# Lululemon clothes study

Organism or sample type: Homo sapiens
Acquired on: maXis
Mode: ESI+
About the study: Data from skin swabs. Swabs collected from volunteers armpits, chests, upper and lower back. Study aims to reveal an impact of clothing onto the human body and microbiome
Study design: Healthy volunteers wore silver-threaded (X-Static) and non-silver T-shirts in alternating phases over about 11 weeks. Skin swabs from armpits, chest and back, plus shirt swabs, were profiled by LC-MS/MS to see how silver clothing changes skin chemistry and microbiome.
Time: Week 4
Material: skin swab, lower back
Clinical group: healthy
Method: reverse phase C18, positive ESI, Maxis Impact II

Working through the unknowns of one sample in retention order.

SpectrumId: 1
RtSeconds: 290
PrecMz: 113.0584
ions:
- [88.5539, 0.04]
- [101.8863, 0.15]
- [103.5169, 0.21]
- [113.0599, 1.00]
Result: Ion formula probably C6H9O2+. A better scan would help confirm this.

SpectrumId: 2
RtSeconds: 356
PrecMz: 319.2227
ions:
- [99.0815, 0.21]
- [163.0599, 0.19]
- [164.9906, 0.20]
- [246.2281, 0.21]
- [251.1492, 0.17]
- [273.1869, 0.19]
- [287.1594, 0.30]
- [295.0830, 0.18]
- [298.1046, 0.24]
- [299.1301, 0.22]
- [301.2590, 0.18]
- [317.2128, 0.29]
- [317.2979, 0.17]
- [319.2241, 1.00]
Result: Ion formula probably C20H31O3+. A better scan would help confirm this. Some main peaks are unassigned, so the spectrum may be mixed.

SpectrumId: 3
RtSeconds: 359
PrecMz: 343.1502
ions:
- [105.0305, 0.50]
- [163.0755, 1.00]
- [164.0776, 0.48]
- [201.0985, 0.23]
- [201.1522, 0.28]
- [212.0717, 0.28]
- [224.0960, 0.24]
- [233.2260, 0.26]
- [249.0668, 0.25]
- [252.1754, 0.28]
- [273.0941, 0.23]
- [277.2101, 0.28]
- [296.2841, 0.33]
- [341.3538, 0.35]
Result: Ion formula probably C20H23O5+. A better scan would help confirm this. Some main peaks are unassigned, so the spectrum may be mixed.

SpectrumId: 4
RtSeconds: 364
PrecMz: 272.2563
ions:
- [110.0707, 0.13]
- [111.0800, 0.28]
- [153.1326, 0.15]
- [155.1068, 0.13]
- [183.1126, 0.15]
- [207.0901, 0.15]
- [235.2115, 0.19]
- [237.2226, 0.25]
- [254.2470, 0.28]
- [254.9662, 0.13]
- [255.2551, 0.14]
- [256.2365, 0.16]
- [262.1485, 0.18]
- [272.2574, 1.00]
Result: Ion formula probably C16H34NO2+.

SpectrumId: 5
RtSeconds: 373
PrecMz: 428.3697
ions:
- [161.0979, 0.06, "C11H13O+"]
- [174.0733, 0.06]
- [191.1355, 0.04]
- [209.0183, 0.04]
- [251.0835, 0.04]
- [263.1339, 0.05]
- [273.1546, 0.06]
- [309.2793, 1.00, "C20H37O2+"]
- [310.2835, 0.16]
- [337.2334, 0.05]
- [373.2630, 0.05]
- [393.1885, 0.05]
- [407.2174, 0.06]
- [428.3750, 0.88, "C25H50NO4+ precursor"]
Result: Ion formula probably C25H50NO4+. A better scan would help confirm this. Confidence 0.79.

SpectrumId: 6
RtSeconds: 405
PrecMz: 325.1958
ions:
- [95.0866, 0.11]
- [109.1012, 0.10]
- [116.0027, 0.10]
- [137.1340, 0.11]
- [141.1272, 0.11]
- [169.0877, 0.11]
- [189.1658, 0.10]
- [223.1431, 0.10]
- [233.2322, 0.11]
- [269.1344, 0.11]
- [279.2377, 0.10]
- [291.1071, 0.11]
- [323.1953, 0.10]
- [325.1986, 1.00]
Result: Ion formula probably C16H30NaO5+. Another ion of the same compound would help confirm this.

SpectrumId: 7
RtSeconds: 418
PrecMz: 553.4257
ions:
- [89.0606, 0.47, "C4H9O2+"]
- [133.0854, 0.66, "C6H13O3+"]
- [137.0641, 0.17]
- [177.1132, 0.31, "C8H17O4+"]
- [221.1358, 0.26]
- [271.2620, 0.49, "C17H35O2+"]
- [272.2612, 0.15]
- [296.9156, 0.15]
- [315.2883, 0.46, "C19H39O3+"]
- [371.2304, 0.41, "C16H35O9+"]
- [372.2234, 0.27]
- [377.3239, 0.15, "C21H45O5+"]
- [551.6356, 0.19]
- [553.4337, 1.00, "C29H61O9+ precursor"]
Result: Ion formula probably C29H61O9+. A better scan would help confirm this. Confidence 0.69.
Structure candidates for C29H60O9 [M+H]+, most likely first: CCCCCCCCCCCCCOCCOCCOCCOCCOCCOCCOCCOCCO, p=23%; CC(C)CCCCCCCCCCOCCOCCOCCOCCOCCOCCOCCOCCO, p=3%; something else, p=74%

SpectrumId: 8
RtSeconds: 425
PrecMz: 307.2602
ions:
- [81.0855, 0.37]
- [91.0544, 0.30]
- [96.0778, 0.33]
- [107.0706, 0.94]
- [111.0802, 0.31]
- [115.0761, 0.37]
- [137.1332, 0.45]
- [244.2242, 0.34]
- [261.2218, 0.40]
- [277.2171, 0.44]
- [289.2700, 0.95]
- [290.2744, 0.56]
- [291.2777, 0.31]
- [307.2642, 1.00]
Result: Ion formula probably C20H35O2+. A better scan would help confirm this. Some main peaks are unassigned, so the spectrum may be mixed.

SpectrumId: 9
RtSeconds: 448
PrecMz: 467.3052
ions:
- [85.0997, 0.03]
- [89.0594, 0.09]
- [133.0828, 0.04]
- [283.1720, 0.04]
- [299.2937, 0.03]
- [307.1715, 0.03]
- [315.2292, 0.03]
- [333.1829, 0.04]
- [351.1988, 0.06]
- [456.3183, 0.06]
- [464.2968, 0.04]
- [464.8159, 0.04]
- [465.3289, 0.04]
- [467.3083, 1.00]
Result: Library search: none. Formula: undetermined. Fragments with one fitting formula: 89.0594 C4H9O2+, 85.0997 C6H13+. Possible markers: 89.0594 (polyethylene glycol unit).

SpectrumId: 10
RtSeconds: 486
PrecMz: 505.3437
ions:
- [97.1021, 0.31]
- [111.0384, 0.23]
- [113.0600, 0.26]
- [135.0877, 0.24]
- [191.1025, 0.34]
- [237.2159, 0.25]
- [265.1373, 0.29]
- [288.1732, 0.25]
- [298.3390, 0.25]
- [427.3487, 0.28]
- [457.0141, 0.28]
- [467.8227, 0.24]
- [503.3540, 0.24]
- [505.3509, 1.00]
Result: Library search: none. Formula: undetermined. Fragments with one fitting formula: 97.1021 C7H13+.

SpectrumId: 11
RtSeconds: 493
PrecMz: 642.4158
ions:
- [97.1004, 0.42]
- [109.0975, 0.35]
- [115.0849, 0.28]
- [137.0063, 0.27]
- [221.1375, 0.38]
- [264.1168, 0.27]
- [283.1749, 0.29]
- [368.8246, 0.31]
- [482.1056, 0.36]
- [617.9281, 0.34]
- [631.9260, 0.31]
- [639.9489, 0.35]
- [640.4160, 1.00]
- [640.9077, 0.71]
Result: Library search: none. Formula: undetermined. Fragments with one fitting formula: 115.0849 C5H11N2O+, 97.1004 C7H13+.

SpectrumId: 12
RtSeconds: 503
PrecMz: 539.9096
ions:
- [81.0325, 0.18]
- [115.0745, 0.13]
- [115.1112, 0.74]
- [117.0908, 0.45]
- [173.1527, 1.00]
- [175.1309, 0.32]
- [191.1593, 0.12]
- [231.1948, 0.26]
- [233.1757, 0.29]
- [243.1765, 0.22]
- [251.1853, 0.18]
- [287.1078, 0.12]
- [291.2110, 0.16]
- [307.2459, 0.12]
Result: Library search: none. Formula: undetermined.
